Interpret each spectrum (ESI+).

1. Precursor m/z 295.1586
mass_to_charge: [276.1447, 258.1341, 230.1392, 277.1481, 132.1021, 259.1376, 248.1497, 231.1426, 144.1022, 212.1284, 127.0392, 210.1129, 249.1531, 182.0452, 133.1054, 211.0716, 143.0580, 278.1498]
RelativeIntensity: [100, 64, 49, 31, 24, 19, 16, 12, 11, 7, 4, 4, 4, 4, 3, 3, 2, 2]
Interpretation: Likely formula C12H23NO7 ([M+H]+, ion C12H24NO7+). Class: Carboxylic acids and derivatives. What was isolated is the M+1 isotope of that ion. Estimated probability 0.90. RT 0.6 min.

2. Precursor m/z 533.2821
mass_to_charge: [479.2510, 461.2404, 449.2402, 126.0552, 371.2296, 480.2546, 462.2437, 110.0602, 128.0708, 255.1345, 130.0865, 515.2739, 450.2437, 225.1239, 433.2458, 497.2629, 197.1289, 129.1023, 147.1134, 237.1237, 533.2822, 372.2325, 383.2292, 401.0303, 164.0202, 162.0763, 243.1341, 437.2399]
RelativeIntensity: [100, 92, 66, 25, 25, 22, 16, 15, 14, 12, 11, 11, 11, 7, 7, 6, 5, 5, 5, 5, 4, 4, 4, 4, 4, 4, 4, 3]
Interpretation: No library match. Candidate ion formulas, none certain: C23H41N4O10+, score 0.52. Top candidate: [M+H]+ of C23H40N4O10. Under C23H41N4O10+: assigned ions: 497.2629 C23H37N4O8+, 479.2510 C23H35N4O7+, 433.2458 C22H33N4O5+, 371.2296 C17H31N4O5+, 255.1345 C12H19N2O4+, 237.1237 C12H17N2O3+, 225.1239 C11H17N2O3+, 197.1289 C10H17N2O2+, 147.1134 C6H15N2O2+, 130.0865 C6H12NO2+, 129.1023 C6H13N2O+, 128.0708 C6H10NO2+, 126.0552 C6H8NO2+, 110.0602 C6H8NO+. Neutral losses: 3 H2O to 479.2510, C6H10O5 to 371.2296. RT 0.6 min.

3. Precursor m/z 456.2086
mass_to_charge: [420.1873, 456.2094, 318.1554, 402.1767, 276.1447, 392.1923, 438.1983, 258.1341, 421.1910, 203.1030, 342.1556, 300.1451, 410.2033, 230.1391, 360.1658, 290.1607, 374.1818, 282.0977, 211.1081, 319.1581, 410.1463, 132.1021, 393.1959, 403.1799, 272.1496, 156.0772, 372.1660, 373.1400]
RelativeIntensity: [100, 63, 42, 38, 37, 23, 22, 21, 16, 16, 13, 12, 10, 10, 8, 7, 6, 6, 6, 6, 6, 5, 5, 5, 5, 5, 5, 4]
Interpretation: Likely formula C18H33NO12 ([M+H]+, ion C18H34NO12+). Estimated probability 0.80. RT 0.8 min.
Candidates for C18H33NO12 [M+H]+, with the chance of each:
CC(C)CC(NCC1(O)OCC(O)C(OC2OC(CO)C(O)C(O)C2O)C1O)C(=O)O: 8%
CCC(C)C(C(=O)O)N(CC1(O)OCC(O)C(O)C1O)CC1(O)OCC(O)C(O)C1O (in silico): 4%
something else: 88%
Peak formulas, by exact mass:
m/z 132.1021 C6H14NO2+
m/z 230.1391 C11H20NO4+
m/z 258.1341 C12H20NO5+
m/z 272.1496 C13H22NO5+
m/z 276.1447 C12H22NO6+
m/z 290.1607 C13H24NO6+
m/z 318.1554 C14H24NO7+
m/z 342.1556 C16H24NO7+
m/z 360.1658 C16H26NO8+ loss of C2H8O4
m/z 372.1660 C17H26NO8+ loss of CH8O4
m/z 374.1818 C17H28NO8+ loss of CH6O4
m/z 392.1923 C17H30NO9+ loss of CH2O2 + H2O
m/z 402.1767 C18H28NO9+ loss of 3 H2O
m/z 410.2033 C17H32NO10+ loss of CH2O2
m/z 420.1873 C18H30NO10+ loss of 2 H2O
m/z 438.1983 C18H32NO11+ loss of H2O
m/z 456.2094 C18H34NO12+ (precursor)

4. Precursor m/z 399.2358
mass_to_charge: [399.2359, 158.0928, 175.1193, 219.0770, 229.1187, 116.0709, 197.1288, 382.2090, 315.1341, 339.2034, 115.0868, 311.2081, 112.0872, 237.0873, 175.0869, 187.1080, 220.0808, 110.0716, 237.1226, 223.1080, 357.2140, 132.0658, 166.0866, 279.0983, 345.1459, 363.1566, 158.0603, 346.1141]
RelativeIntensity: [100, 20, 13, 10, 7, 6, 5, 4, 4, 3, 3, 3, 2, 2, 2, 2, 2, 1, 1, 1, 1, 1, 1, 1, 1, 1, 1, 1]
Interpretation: Tentatively CC(C)CC(NC(=O)C1CCC(=O)N1)C(=O)NC(CCCN=C(N)N)C(=O)O or a related isomer (C17H30N6O5, [M+H]+). Estimated probability 0.51. RT 0.9 min.
Candidates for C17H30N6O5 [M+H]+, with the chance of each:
CC(C)CC(NC(=O)C1CCC(=O)N1)C(=O)NC(CCCN=C(N)N)C(=O)O: 14%
something else: 86%
Peak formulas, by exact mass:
m/z 110.0716 C5H8N3+
m/z 112.0872 C5H10N3+
m/z 115.0868 C5H11N2O+
m/z 116.0709 C5H10NO2+
m/z 132.0658 C5H10NO3+
m/z 158.0603 C10H8NO+
m/z 158.0928 C6H12N3O2+
m/z 166.0866 C9H12NO2+
m/z 175.0869 C10H11N2O+
m/z 175.1193 C6H15N4O2+
m/z 187.1080 C8H15N2O3+
m/z 197.1288 C10H17N2O2+
m/z 219.0770 C11H11N2O3+
m/z 223.1080 C11H15N2O3+
m/z 229.1187 C10H17N2O4+
m/z 237.0873 C11H13N2O4+
m/z 311.2081 C15H27N4O3+ loss of C2H4N2O2
m/z 339.2034 C16H27N4O4+ loss of CH4N2O
m/z 357.2140 C16H29N4O5+ loss of CH2N2
m/z 382.2090 C17H28N5O5+ loss of NH3
m/z 399.2359 C17H31N6O5+ (precursor)

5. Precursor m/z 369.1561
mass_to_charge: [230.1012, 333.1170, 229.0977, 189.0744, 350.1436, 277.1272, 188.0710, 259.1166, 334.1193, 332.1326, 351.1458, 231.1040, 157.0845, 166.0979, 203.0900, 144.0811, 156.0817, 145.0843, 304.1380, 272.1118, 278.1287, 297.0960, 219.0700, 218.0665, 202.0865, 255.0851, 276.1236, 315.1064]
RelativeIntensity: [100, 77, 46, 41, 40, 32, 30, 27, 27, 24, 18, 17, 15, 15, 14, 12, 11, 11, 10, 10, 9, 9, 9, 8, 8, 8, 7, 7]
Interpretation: Likely formula C19H20N4O4 ([M+H]+, ion C19H21N4O4+). Estimated probability 0.77. RT 0.9 min.
Peak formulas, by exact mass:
m/z 144.0811 C10H10N+
m/z 156.0817 C11H10N+
m/z 166.0979 C8H12N3O+
m/z 188.0710 C11H10NO2+
m/z 202.0865 C12H12NO2+
m/z 229.0977 C13H13N2O2+
m/z 230.1012 C8H14N4O4+•
m/z 276.1236 C15H18NO4+ loss of C4H3N3

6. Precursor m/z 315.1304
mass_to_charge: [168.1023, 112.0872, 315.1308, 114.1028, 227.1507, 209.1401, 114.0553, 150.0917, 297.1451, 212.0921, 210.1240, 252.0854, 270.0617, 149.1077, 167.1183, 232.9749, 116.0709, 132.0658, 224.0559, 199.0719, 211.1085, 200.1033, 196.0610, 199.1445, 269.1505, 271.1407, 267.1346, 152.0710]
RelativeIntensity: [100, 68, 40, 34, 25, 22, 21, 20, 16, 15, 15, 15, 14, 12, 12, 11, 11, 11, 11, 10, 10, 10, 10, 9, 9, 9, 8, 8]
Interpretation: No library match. Candidate ion formulas, none certain: C12H19N4O6+, score 0.17. Small ions: 168.1023 C9H14NO2+, 167.1183 C9H15N2O+, 152.0710 C8H10NO2+, 150.0917 C9H12NO+, 149.1077 C9H13N2+, 132.0658 C5H10NO3+, 116.0709 C5H10NO2+, 114.1028 C5H12N3+, 114.0553 C5H8NO2+, 112.0872 C5H10N3+. RT 0.6 min.

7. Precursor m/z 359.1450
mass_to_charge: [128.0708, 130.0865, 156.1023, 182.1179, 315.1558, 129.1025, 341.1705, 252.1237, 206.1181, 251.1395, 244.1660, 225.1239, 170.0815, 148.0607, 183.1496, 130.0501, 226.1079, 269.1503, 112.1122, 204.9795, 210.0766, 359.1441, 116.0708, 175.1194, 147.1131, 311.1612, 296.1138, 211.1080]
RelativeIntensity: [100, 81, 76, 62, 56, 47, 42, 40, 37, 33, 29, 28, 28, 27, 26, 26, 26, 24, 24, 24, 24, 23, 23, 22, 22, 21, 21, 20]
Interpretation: Ion formula probably C15H23N2O8+. The call may need more than this one scan. Estimated probability 0.62. RT 0.7 min.
Peak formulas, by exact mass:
m/z 112.1122 C7H14N+
m/z 116.0708 C5H10NO2+
m/z 128.0708 C6H10NO2+
m/z 129.1025 C6H13N2O+
m/z 130.0501 C5H8NO3+
m/z 130.0865 C6H12NO2+
m/z 147.1131 C6H15N2O2+
m/z 148.0607 C5H10NO4+
m/z 156.1023 C8H14NO2+
m/z 170.0815 C8H12NO3+
m/z 182.1179 C10H16NO2+
m/z 183.1496 C10H19N2O+
m/z 206.1181 C12H16NO2+
m/z 210.0766 C10H12NO4+
m/z 211.1080 C10H15N2O3+
m/z 225.1239 C11H17N2O3+
m/z 226.1079 C11H16NO4+
m/z 251.1395 C13H19N2O3+
m/z 252.1237 C13H18NO4+
m/z 269.1503 C13H21N2O4+ loss of C2H2O4
m/z 296.1138 C14H18NO6+ loss of CH5NO2
m/z 315.1558 C14H23N2O6+ loss of CO2
m/z 359.1441 C15H23N2O8+ (precursor)

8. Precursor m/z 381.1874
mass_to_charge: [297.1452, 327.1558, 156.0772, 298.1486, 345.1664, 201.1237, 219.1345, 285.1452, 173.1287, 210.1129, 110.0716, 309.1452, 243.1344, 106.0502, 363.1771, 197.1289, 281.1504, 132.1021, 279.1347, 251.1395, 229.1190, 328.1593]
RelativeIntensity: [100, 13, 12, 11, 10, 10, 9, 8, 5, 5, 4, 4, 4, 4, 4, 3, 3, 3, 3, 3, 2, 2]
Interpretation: Likely formula C15H28N2O9 ([M+H]+, ion C15H29N2O9+). Estimated probability 0.86. RT 0.8 min.
Peak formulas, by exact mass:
m/z 173.1287 C8H17N2O2+
m/z 201.1237 C9H17N2O3+
m/z 219.1345 C9H19N2O4+
m/z 243.1344 C11H19N2O4+
m/z 285.1452 C13H21N2O5+ loss of C2H8O4
m/z 297.1452 C14H21N2O5+ loss of CH8O4
m/z 309.1452 C15H21N2O5+ loss of H8O4
m/z 327.1558 C15H23N2O6+ loss of 3 H2O
m/z 345.1664 C15H25N2O7+ loss of 2 H2O

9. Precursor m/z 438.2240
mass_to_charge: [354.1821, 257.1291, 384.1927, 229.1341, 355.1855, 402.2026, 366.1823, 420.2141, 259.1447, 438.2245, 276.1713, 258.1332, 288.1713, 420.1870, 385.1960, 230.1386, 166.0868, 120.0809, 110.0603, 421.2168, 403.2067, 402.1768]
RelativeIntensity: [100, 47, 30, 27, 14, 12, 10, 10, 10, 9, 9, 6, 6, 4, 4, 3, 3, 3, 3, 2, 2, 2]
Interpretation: Likely formula C21H31N3O7 ([M+H]+, ion C21H32N3O7+). Estimated probability 0.75. RT 0.6 min.
Peak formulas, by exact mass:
m/z 229.1341 C14H17N2O+
m/z 257.1291 C15H17N2O2+
m/z 259.1447 C15H19N2O2+
m/z 276.1713 C15H22N3O2+
m/z 288.1713 C16H22N3O2+
m/z 354.1821 C20H24N3O3+ loss of CH8O4
m/z 366.1823 C21H24N3O3+ loss of H8O4
m/z 384.1927 C21H26N3O4+ loss of 3 H2O
m/z 402.2026 C21H28N3O5+ loss of 2 H2O
m/z 420.2141 C21H30N3O6+ loss of H2O
m/z 438.2245 C21H32N3O7+ (precursor)

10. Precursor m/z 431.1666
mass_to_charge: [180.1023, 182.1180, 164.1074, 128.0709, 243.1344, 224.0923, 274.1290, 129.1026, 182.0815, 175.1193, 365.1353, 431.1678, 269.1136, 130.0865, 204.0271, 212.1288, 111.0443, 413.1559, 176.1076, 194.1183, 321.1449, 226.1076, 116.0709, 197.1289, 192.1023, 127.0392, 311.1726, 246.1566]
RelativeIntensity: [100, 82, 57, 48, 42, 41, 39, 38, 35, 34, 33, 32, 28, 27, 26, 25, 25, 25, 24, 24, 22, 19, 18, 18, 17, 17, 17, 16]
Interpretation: Likely formula C18H26N2O10 ([M+H]+, ion C18H27N2O10+). Class: Carboxylic acids and derivatives. This scan alone may not settle the call. Estimated probability 0.89. RT 0.6 min.
Peak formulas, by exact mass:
m/z 111.0443 C6H7O2+
m/z 116.0709 C5H10NO2+
m/z 127.0392 C6H7O3+
m/z 128.0709 C6H10NO2+
m/z 129.1026 C6H13N2O+
m/z 130.0865 C6H12NO2+
m/z 164.1074 C10H14NO+
m/z 176.1076 C11H14NO+
m/z 180.1023 C10H14NO2+
m/z 182.0815 C9H12NO3+
m/z 182.1180 C10H16NO2+
m/z 192.1023 C11H14NO2+
m/z 194.1183 C11H16NO2+
m/z 197.1289 C10H17N2O2+
m/z 204.0271 C7H8O7+•
m/z 212.1288 C11H18NO3+
m/z 224.0923 C11H14NO4+
m/z 226.1076 C11H16NO4+
m/z 243.1344 C11H19N2O4+
m/z 269.1136 C12H17N2O5+
m/z 274.1290 C12H20NO6+
m/z 311.1726 C16H25NO5+•
m/z 321.1449 C16H21N2O5+
m/z 365.1353 C17H21N2O7+ loss of CH6O3
m/z 413.1559 C18H25N2O9+ loss of H2O
m/z 431.1678 C18H27N2O10+ (precursor)

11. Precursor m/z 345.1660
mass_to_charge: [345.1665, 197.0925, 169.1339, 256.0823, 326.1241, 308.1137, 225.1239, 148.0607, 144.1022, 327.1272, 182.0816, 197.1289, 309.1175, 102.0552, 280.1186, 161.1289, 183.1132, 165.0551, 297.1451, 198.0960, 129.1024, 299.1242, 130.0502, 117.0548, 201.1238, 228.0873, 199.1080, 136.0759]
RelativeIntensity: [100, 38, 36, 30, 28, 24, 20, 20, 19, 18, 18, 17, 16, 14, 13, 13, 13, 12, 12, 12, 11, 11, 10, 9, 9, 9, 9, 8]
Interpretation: Likely formula C15H24N2O7 ([M+H]+, ion C15H25N2O7+). Estimated probability 0.87. RT 0.7 min.
Peak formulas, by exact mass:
m/z 102.0552 C4H8NO2+
m/z 117.0548 C5H9O3+
m/z 129.1024 C6H13N2O+
m/z 130.0502 C5H8NO3+
m/z 136.0759 C8H10NO+
m/z 144.1022 C7H14NO2+
m/z 148.0607 C5H10NO4+
m/z 161.1289 C7H17N2O2+
m/z 165.0551 C9H9O3+
m/z 169.1339 C9H17N2O+
m/z 182.0816 C9H12NO3+
m/z 183.1132 C9H15N2O2+
m/z 197.0925 C9H13N2O3+
m/z 197.1289 C10H17N2O2+
m/z 199.1080 C9H15N2O3+
m/z 201.1238 C9H17N2O3+
m/z 225.1239 C11H17N2O3+
m/z 228.0873 C10H14NO5+
m/z 256.0823 C11H14NO6+ loss of C4H11NO
m/z 280.1186 C14H18NO5+ loss of CH7NO2
m/z 297.1451 C14H21N2O5+ loss of CH4O2
m/z 299.1242 C13H19N2O6+ loss of C2H6O
m/z 345.1665 C15H25N2O7+ (precursor)

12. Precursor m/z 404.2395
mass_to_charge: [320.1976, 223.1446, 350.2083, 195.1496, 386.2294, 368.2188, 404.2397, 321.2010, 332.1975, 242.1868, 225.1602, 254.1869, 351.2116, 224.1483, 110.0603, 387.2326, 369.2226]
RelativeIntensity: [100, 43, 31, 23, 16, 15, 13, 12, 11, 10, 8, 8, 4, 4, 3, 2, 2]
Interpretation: Likely formula C18H33N3O7 ([M+H]+, ion C18H34N3O7+). Estimated probability 0.81. RT 0.6 min.
Peak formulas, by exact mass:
m/z 195.1496 C11H19N2O+
m/z 223.1446 C12H19N2O2+
m/z 225.1602 C12H21N2O2+
m/z 242.1868 C12H24N3O2+
m/z 254.1869 C13H24N3O2+
m/z 320.1976 C17H26N3O3+ loss of CH8O4
m/z 332.1975 C18H26N3O3+ loss of H8O4
m/z 350.2083 C18H28N3O4+ loss of 3 H2O
m/z 368.2188 C18H30N3O5+ loss of 2 H2O
m/z 386.2294 C18H32N3O6+ loss of H2O
m/z 404.2397 C18H34N3O7+ (precursor)

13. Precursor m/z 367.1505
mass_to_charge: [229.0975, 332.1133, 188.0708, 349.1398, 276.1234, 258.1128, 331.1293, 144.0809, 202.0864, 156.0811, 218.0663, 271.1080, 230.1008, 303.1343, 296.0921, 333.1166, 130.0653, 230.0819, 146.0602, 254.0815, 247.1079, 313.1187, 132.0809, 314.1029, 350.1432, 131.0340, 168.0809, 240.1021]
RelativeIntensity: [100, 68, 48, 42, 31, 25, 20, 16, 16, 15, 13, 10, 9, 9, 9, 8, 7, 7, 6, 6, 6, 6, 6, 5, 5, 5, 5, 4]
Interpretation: [M+H]+ of C17H22N2O7; probably 1-beta-D-Glucopyranosyl-L-tryptophan, NC(Cc1cn(C2OC(CO)C(O)C(O)C2O)c2ccccc12)C(=O)O or a near isomer. Estimated probability 0.84. RT 0.8 min.
Candidates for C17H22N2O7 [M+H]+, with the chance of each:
Tryptophan 2-C-mannoside, NC(Cc1c(C2OC(CO)C(O)C(O)C2O)[nH]c2ccccc12)C(=O)O: 30%
1-beta-D-Glucopyranosyl-L-tryptophan, NC(Cc1cn(C2OC(CO)C(O)C(O)C2O)c2ccccc12)C(=O)O: 22%
O=C(O)C1Cc2c([nH]c3ccccc23)C(C(O)C(O)C(O)C(O)CO)N1: 3%
something else: 45%
Peak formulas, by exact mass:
m/z 130.0653 C9H8N+
m/z 131.0340 C5H7O4+
m/z 132.0809 C9H10N+
m/z 144.0809 C10H10N+
m/z 146.0602 C9H8NO+
m/z 156.0811 C11H10N+
m/z 168.0809 C12H10N+
m/z 188.0708 C11H10NO2+
m/z 202.0864 C12H12NO2+
m/z 218.0663 C8H12NO6+
m/z 229.0975 C13H13N2O2+
m/z 230.0819 C13H12NO3+
m/z 240.1021 C15H14NO2+
m/z 247.1079 C13H15N2O3+
m/z 254.0815 C15H12NO3+
m/z 258.1128 C15H16NO3+
m/z 271.1080 C15H15N2O3+ loss of C2H8O4
m/z 276.1234 C15H18NO4+ loss of C2H5NO3
m/z 296.0921 C17H14NO4+ loss of H9NO3
m/z 303.1343 C16H19N2O4+ loss of CH2O2 + H2O
m/z 313.1187 C17H17N2O4+ loss of 3 H2O
m/z 314.1029 C17H16NO5+ loss of 2 H2O + NH3
m/z 331.1293 C17H19N2O5+ loss of 2 H2O
m/z 332.1133 C17H18NO6+ loss of H2O + NH3
m/z 349.1398 C17H21N2O6+ loss of H2O

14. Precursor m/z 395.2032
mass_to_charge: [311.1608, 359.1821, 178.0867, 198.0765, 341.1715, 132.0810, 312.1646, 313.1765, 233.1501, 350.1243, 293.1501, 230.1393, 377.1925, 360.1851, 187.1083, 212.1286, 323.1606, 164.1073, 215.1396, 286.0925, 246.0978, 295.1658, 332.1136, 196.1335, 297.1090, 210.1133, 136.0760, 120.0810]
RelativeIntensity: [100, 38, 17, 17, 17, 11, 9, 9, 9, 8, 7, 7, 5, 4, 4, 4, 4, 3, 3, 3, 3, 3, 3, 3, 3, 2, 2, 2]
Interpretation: Ion formula probably C16H31N2O9+. Estimated probability 0.65. RT 0.7 min.
Peak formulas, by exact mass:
m/z 132.0810 C9H10N+
m/z 178.0867 C10H12NO2+
m/z 187.1083 C8H15N2O3+
m/z 198.0765 C9H12NO4+
m/z 230.1393 C11H20NO4+
m/z 233.1501 C10H21N2O4+
m/z 293.1501 C15H21N2O4+
m/z 311.1608 C15H23N2O5+ loss of CH8O4
m/z 313.1765 C15H25N2O5+ loss of CH6O4
m/z 341.1715 C16H25N2O6+ loss of 3 H2O
m/z 359.1821 C16H27N2O7+ loss of 2 H2O
m/z 377.1925 C16H29N2O8+ loss of H2O

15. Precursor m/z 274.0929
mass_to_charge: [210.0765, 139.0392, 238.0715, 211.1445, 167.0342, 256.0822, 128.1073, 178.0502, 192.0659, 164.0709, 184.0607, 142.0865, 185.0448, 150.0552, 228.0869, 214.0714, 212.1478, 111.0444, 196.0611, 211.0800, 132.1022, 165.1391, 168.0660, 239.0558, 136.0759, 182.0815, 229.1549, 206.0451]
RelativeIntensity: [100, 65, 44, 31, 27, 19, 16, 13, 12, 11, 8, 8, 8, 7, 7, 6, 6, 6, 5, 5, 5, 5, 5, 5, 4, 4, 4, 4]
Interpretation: Likely formula C11H15NO7 ([M+H]+, ion C11H16NO7+). Class: Carboxylic acids and derivatives. Estimated probability 0.87. RT 0.9 min.
Peak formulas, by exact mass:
m/z 111.0444 C6H7O2+
m/z 128.1073 C7H14NO+
m/z 136.0759 C8H10NO+
m/z 139.0392 C7H7O3+
m/z 142.0865 C7H12NO2+
m/z 150.0552 C8H8NO2+
m/z 164.0709 C9H10NO2+
m/z 167.0342 C8H7O4+
m/z 168.0660 C8H10NO3+
m/z 178.0502 C9H8NO3+ loss of C2H8O4
m/z 182.0815 C9H12NO3+ loss of C2H4O4
m/z 184.0607 C8H10NO4+ loss of C3H6O3
m/z 185.0448 C8H9O5+ loss of C3H7NO2
m/z 192.0659 C10H10NO3+ loss of CH6O4
m/z 196.0611 C9H10NO4+ loss of C2H6O3
m/z 210.0765 C10H12NO4+ loss of CH2O2 + H2O
m/z 214.0714 C9H12NO5+ loss of C2H4O2
m/z 228.0869 C10H14NO5+ loss of CH2O2
m/z 238.0715 C11H12NO5+ loss of 2 H2O
m/z 239.0558 C11H11O6+ loss of H2O + NH3
m/z 256.0822 C11H14NO6+ loss of H2O

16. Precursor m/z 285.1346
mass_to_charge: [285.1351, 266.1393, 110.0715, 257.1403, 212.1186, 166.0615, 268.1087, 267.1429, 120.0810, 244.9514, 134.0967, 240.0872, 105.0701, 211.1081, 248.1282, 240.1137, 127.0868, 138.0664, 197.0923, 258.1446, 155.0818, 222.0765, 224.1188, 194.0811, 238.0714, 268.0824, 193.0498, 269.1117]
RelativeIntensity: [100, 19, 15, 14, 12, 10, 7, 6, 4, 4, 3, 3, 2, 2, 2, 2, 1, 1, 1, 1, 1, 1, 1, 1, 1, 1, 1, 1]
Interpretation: Ion formula probably C15H17N4O2+. Estimated probability 0.70. RT 0.9 min.
Candidates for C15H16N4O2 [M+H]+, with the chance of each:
CYCLO(-HIS-PHE), O=C1NC(Cc2cnc[nH]2)C(=O)NC1Cc1ccccc1: 34%
something else: 66%
Peak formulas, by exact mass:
m/z 105.0701 C8H9+
m/z 110.0715 C5H8N3+
m/z 127.0868 C6H11N2O+
m/z 134.0967 C9H12N+
m/z 138.0664 C6H8N3O+
m/z 155.0818 C7H11N2O2+
m/z 166.0615 C7H8N3O2+
m/z 212.1186 C13H14N3+ loss of C2H3NO2
m/z 224.1188 C14H14N3+ loss of CH3NO2
m/z 240.1137 C14H14N3O+ loss of CH3NO
m/z 257.1403 C14H17N4O+ loss of CO
m/z 268.1087 C15H14N3O2+ loss of NH3
m/z 285.1351 C15H17N4O2+ (precursor)

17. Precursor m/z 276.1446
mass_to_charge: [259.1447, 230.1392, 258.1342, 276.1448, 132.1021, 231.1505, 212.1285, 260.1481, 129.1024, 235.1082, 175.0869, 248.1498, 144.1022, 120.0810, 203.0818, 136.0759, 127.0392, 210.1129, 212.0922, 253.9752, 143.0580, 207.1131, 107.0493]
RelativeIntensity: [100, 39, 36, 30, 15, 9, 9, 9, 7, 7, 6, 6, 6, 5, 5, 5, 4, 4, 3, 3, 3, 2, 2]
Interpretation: Ion formula probably C12H22NO6+. This scan alone may not settle the call. RT 0.6 min.

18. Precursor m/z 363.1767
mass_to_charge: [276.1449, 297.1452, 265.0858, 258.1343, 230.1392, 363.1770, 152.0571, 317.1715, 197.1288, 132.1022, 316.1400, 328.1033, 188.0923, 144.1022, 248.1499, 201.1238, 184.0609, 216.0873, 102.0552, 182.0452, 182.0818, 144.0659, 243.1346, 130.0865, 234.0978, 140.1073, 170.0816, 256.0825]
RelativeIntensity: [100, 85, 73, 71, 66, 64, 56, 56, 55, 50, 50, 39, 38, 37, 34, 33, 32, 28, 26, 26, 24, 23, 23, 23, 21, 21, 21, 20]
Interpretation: Ion formula probably C15H27N2O8+. Estimated probability 0.56. RT 0.6 min.
Peak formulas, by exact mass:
m/z 102.0552 C4H8NO2+
m/z 130.0865 C6H12NO2+
m/z 132.1022 C6H14NO2+
m/z 140.1073 C8H14NO+
m/z 144.0659 C6H10NO3+
m/z 144.1022 C7H14NO2+
m/z 170.0816 C8H12NO3+
m/z 182.0452 C8H8NO4+
m/z 182.0818 C9H12NO3+
m/z 184.0609 C8H10NO4+
m/z 188.0923 C8H14NO4+
m/z 197.1288 C10H17N2O2+
m/z 201.1238 C9H17N2O3+
m/z 216.0873 C9H14NO5+
m/z 230.1392 C11H20NO4+
m/z 234.0978 C9H16NO6+
m/z 243.1346 C11H19N2O4+
m/z 248.1499 C11H22NO5+
m/z 258.1343 C12H20NO5+
m/z 276.1449 C12H22NO6+ loss of C3H5NO2
m/z 297.1452 C14H21N2O5+ loss of CH6O3
m/z 316.1400 C14H22NO7+ loss of CH5NO
m/z 317.1715 C14H25N2O6+ loss of CH2O2
m/z 363.1770 C15H27N2O8+ (precursor)

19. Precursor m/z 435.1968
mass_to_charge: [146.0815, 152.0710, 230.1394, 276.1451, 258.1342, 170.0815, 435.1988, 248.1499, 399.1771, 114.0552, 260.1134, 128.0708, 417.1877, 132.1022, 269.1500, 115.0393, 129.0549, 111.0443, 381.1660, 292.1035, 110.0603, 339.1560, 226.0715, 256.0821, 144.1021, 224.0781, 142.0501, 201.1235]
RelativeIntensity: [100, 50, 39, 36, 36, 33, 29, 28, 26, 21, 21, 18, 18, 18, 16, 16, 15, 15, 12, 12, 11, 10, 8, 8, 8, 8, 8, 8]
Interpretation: Likely formula C18H30N2O10 ([M+H]+, ion C18H31N2O10+). This scan alone may not settle the call. Estimated probability 0.74. RT 0.7 min.
Peak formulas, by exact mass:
m/z 110.0603 C6H8NO+
m/z 111.0443 C6H7O2+
m/z 114.0552 C5H8NO2+
m/z 115.0393 C5H7O3+
m/z 128.0708 C6H10NO2+
m/z 129.0549 C6H9O3+
m/z 132.1022 C6H14NO2+
m/z 142.0501 C6H8NO3+
m/z 144.1021 C7H14NO2+
m/z 146.0815 C6H12NO3+
m/z 152.0710 C8H10NO2+
m/z 170.0815 C8H12NO3+
m/z 201.1235 C9H17N2O3+
m/z 226.0715 C10H12NO5+
m/z 230.1394 C11H20NO4+
m/z 248.1499 C11H22NO5+
m/z 256.0821 C11H14NO6+
m/z 258.1342 C12H20NO5+
m/z 260.1134 C11H18NO6+
m/z 269.1500 C13H21N2O4+
m/z 276.1451 C12H22NO6+
m/z 292.1035 C11H18NO8+
m/z 339.1560 C16H23N2O6+ loss of C2H8O4
m/z 381.1660 C18H25N2O7+ loss of 3 H2O
m/z 399.1771 C18H27N2O8+ loss of 2 H2O
m/z 417.1877 C18H29N2O9+ loss of H2O
m/z 435.1988 C18H31N2O10+ (precursor)

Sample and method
Sample origin: Streptomyces atratus
Acquired on: Q Exactive
Run details: material: culture supernatant; extract: methanol-water (1:1); strain: Streptomyces atratus; medium: R2A; method: C18 reverse phase, positive mode, Q Exactive
Project: Populus trees 153 microbial isolates
Keywords: Populus tree, Plant-microbiome
